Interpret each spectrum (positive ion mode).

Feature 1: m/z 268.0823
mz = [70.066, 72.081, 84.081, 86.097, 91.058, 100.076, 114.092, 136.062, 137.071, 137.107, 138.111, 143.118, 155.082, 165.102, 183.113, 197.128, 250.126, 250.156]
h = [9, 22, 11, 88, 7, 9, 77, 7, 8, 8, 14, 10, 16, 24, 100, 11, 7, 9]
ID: Low-mass fragments fit 137.071 C7H9N2O+, 136.062 C5H6N5+, 114.092 C6H12NO+, 100.076 C5H10NO+, 84.081 C5H10N+, 72.081 C4H10N+, 70.066 C4H8N+. Observed at 3.9 min.

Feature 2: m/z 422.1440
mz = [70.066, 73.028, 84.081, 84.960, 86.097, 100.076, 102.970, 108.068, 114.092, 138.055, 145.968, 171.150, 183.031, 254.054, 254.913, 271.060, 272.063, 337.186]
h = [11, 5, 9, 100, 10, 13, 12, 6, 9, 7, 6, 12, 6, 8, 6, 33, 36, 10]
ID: Low-mass fragments fit 171.150 C9H19N2O+, 114.092 C6H12NO+, 100.076 C5H10NO+, 86.097 C5H12N+, 84.081 C5H10N+, 73.028 C3H5O2+, 70.066 C4H8N+. Observed at 3.9 min.

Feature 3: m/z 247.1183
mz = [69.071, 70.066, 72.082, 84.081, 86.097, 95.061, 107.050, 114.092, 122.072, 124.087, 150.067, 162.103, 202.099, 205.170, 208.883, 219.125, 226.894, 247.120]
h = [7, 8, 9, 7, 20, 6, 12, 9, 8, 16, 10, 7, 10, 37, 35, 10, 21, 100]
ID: Precursor loses CO to 219.125. Low-mass fragments fit 162.103 C9H12N3+, 124.087 C6H10N3+, 114.092 C6H12NO+, 95.061 C5H7N2+, 86.097 C5H12N+, 84.081 C5H10N+, 72.082 C4H10N+. Observed at 3.9 min.

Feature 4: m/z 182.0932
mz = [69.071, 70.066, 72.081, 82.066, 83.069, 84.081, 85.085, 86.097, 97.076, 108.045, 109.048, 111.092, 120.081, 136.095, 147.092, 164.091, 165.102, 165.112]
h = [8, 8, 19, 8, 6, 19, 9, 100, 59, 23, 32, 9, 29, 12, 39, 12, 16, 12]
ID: Low-mass fragments fit 120.081 C8H10N+, 111.092 C6H11N2+, 108.045 C6H6NO+, 97.076 C5H9N2+, 86.097 C5H12N+, 84.081 C5H10N+, 82.066 C5H8N+, 72.081 C4H10N+, 70.066 C4H8N+, 69.071 C5H9+. Observed at 4.0 min.

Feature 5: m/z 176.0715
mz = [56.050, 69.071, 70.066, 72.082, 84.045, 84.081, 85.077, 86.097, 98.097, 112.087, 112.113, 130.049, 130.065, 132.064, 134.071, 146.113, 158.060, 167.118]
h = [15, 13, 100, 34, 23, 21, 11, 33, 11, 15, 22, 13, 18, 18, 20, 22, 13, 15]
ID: Precursor loses H2O to 158.060, CH2O2 to 130.065. Low-mass fragments fit 130.065 C9H8N+, 112.087 C5H10N3+, 98.097 C6H12N+, 85.077 C4H9N2+, 84.045 C4H6NO+, 70.066 C4H8N+, 56.050 C3H6N+. Observed at 4.0 min.

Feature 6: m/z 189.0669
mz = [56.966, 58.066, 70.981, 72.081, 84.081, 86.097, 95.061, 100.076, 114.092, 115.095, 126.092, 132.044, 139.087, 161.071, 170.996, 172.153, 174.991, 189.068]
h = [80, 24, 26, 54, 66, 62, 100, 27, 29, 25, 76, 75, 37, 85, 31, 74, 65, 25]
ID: Low-mass fragments fit 139.087 C7H11N2O+, 126.092 C7H12NO+, 114.092 C6H12NO+, 95.061 C5H7N2+. Observed at 4.1 min.

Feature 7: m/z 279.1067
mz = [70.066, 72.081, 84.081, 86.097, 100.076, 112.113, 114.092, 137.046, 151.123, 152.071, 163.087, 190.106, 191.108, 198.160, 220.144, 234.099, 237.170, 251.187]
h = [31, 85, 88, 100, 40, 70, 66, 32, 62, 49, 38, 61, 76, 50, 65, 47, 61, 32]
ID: Low-mass fragments fit 152.071 C8H10NO2+, 137.046 C5H5N4O+, 114.092 C6H12NO+, 100.076 C5H10NO+, 86.097 C5H12N+, 84.081 C5H10N+, 72.081 C4H10N+, 70.066 C4H8N+. Observed at 4.2 min.

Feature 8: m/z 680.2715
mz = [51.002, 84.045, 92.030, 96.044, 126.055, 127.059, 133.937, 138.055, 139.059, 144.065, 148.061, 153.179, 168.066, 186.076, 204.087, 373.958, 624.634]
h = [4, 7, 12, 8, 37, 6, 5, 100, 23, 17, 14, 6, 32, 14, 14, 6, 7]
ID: Tentatively (NAG)(anNAM)-Ae, CC(=O)NC1C(OC2C3COC(O3)C(NC(C)=O)C2OC(C)C(=O)NC(C)C(=O)NC(CCC(=O)O)C(=O)O)OC(CO)C(O)C1O or a related isomer (C27H42N4O16, [M+H]+). What was isolated is the M+1 isotope of that ion. Observed at 4.2 min.

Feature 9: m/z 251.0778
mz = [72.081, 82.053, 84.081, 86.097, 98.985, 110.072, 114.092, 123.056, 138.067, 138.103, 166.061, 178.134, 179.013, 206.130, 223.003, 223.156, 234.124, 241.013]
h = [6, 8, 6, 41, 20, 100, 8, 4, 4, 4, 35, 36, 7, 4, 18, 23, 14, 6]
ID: Low-mass fragments fit 114.092 C6H12NO+, 110.072 C5H8N3+, 86.097 C5H12N+, 84.081 C5H10N+. Observed at 4.3 min.

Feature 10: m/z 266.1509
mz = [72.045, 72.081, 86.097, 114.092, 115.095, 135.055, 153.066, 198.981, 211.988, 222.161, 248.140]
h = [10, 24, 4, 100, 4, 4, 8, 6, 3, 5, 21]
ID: Formula candidates: C13H20N3O3+ (score 0.57, explains 80%). Top candidate: [M+H]+ of C13H19N3O3. If C13H20N3O3+: fragment formulas: 248.140 C13H18N3O2+, 222.161 C12H20N3O+, 153.066 C7H9N2O2+, 135.055 C7H7N2O+, 114.092 C6H12NO+, 86.097 C5H12N+, 72.081 C4H10N+, 72.045 C3H6NO+. Observed at 4.3 min.

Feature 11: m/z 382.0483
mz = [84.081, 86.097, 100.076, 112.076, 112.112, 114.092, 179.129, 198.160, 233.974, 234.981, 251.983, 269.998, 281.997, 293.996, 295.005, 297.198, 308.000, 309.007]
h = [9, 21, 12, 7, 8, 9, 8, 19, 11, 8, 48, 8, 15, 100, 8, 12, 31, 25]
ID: Low-mass fragments fit 114.092 C6H12NO+, 112.112 C7H14N+, 112.076 C6H10NO+, 100.076 C5H10NO+, 86.097 C5H12N+, 84.081 C5H10N+. Observed at 4.3 min.

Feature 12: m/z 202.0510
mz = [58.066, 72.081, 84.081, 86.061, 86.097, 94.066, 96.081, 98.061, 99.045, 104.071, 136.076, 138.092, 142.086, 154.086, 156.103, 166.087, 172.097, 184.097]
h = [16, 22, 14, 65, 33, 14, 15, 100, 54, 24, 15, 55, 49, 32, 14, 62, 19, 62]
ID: Low-mass fragments fit 136.076 C8H10NO+. Observed at 4.4 min.

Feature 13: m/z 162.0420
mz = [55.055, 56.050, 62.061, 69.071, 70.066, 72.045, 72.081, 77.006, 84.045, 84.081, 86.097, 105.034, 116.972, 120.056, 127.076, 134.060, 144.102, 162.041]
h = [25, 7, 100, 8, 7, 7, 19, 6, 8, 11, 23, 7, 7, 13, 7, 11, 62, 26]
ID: Low-mass fragments fit 84.045 C4H6NO+, 72.045 C3H6NO+, 70.066 C4H8N+. Observed at 4.4 min.

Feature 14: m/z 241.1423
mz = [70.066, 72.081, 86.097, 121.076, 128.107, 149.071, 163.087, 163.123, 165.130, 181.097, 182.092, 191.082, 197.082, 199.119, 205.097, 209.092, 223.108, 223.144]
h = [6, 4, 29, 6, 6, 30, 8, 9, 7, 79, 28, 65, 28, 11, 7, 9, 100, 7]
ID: Low-mass fragments fit 163.123 C10H15N2+, 121.076 C7H9N2+, 86.097 C5H12N+, 70.066 C4H8N+. Observed at 4.5 min.

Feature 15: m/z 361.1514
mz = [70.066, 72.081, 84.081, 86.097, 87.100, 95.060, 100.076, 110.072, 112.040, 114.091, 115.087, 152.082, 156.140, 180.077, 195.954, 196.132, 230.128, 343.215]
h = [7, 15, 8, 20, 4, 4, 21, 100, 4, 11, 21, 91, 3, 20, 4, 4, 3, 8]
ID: Low-mass fragments fit 152.082 C7H10N3O+, 115.087 C5H11N2O+, 114.091 C6H12NO+, 110.072 C5H8N3+, 100.076 C5H10NO+, 86.097 C5H12N+, 84.081 C5H10N+, 72.081 C4H10N+, 70.066 C4H8N+. Formula candidates: C17H21N4O5+ (score 0.09, explains 82%). Observed at 4.5 min.

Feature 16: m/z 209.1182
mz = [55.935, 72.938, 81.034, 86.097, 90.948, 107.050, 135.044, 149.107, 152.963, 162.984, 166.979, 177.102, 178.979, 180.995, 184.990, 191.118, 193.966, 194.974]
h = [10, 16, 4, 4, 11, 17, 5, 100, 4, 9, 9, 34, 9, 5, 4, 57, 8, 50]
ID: Low-mass fragments fit 107.050 C7H7O+. Observed at 4.8 min.

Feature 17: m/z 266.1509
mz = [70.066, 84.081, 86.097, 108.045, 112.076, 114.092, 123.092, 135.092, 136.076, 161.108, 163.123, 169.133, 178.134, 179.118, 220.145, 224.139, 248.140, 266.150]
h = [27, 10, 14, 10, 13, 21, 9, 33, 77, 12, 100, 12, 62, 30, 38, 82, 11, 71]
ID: Ion C13H20N3O3+, likely [M+H]+ of C13H19N3O3; structure open. Observed at 4.8 min.
Assigned peaks: 70.066 C4H8N+; 84.081 C5H10N+; 86.097 C5H12N+; 108.045 C6H6NO+; 112.076 C6H10NO+; 114.092 C6H12NO+; 123.092 C7H11N2+; 135.092 C8H11N2+; 136.076 C8H10NO+; 161.108 C10H13N2+; 163.123 C10H15N2+; 169.133 C9H17N2O+ (loss of C4H3NO2); 178.134 C10H16N3+ (loss of C3H4O3); 179.118 C10H15N2O+ (loss of C3H5NO2); 220.145 C12H18N3O+ (loss of CH2O2); 224.139 C11H18N3O2+ (loss of C2H2O); 248.140 C13H18N3O2+ (loss of H2O); 266.150 C13H20N3O3+ (precursor)

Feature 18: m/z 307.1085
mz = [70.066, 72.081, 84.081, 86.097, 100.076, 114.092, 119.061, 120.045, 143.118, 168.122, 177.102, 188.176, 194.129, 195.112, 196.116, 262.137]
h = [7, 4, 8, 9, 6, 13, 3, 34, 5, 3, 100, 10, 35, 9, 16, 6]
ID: Low-mass fragments fit 143.118 C7H15N2O+, 114.092 C6H12NO+, 100.076 C5H10NO+, 86.097 C5H12N+, 84.081 C5H10N+, 70.066 C4H8N+. Observed at 5.0 min.

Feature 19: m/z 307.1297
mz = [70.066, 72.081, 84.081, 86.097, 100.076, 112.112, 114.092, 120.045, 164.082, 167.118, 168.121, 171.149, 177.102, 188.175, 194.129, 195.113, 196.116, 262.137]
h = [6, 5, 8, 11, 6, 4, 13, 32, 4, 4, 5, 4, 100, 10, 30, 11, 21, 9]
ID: Low-mass fragments fit 114.092 C6H12NO+, 100.076 C5H10NO+, 86.097 C5H12N+, 84.081 C5H10N+, 72.081 C4H10N+, 70.066 C4H8N+. Observed at 5.0 min.

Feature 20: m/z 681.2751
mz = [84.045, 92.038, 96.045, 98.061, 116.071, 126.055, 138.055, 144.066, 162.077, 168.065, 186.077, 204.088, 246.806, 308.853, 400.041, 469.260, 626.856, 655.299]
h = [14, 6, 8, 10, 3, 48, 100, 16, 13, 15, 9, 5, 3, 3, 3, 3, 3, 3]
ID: Low-mass fragments fit 162.077 C6H12NO4+, 144.066 C6H10NO3+, 138.055 C7H8NO2+, 126.055 C6H8NO2+, 98.061 C5H8NO+, 96.045 C5H6NO+, 84.045 C4H6NO+. Observed at 5.0 min.

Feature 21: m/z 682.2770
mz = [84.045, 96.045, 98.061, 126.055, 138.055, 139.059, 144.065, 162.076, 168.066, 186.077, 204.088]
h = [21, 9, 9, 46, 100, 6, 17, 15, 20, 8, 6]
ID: Low-mass fragments fit 168.066 C8H10NO3+, 144.065 C6H10NO3+, 138.055 C7H8NO2+, 126.055 C6H8NO2+, 98.061 C5H8NO+, 96.045 C5H6NO+, 84.045 C4H6NO+. Observed at 5.0 min.

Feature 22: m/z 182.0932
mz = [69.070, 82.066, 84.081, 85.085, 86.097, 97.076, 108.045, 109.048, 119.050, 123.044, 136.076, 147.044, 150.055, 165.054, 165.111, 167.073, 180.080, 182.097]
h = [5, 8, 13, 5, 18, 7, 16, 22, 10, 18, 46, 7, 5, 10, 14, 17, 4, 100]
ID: Low-mass fragments fit 136.076 C8H10NO+, 123.044 C7H7O2+, 108.045 C6H6NO+, 97.076 C5H9N2+, 86.097 C5H12N+, 84.081 C5H10N+, 82.066 C5H8N+, 69.070 C5H9+. Observed at 5.0 min.

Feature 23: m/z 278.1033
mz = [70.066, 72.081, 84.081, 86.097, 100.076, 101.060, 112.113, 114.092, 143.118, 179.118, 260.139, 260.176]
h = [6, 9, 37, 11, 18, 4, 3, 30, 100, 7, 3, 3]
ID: Low-mass fragments fit 143.118 C7H15N2O+, 114.092 C6H12NO+, 100.076 C5H10NO+, 84.081 C5H10N+, 72.081 C4H10N+, 70.066 C4H8N+. Observed at 5.0 min.

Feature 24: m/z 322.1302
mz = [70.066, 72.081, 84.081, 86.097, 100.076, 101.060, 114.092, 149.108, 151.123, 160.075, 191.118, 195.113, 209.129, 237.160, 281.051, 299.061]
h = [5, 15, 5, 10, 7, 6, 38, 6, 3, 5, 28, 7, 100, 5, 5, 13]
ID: Low-mass fragments fit 149.108 C9H13N2+, 114.092 C6H12NO+, 101.060 C5H9O2+, 100.076 C5H10NO+, 86.097 C5H12N+, 84.081 C5H10N+, 72.081 C4H10N+. Observed at 5.0 min.

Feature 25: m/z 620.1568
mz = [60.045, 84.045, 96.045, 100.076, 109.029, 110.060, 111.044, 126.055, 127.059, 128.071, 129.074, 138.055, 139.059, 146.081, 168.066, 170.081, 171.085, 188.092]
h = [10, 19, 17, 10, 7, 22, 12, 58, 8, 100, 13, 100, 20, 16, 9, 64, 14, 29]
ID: Low-mass fragments fit 168.066 C8H10NO3+, 146.081 C6H12NO3+, 138.055 C7H8NO2+, 128.071 C6H10NO2+, 126.055 C6H8NO2+, 111.044 C6H7O2+, 110.060 C6H8NO+, 109.029 C6H5O2+, 100.076 C5H10NO+, 96.045 C5H6NO+, 84.045 C4H6NO+, 60.045 C2H6NO+. Observed at 5.1 min.

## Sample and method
Organism or sample type: Caenorhabditis elegans
Acquired on: Q Exactive HF
Study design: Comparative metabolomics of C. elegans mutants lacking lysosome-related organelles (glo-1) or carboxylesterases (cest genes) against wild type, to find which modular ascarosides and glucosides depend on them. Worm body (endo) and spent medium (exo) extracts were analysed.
Method: MS2 acquisition: prm
Material: spent medium (exo-metabolome)
Genotype: wild type (N2)
Project: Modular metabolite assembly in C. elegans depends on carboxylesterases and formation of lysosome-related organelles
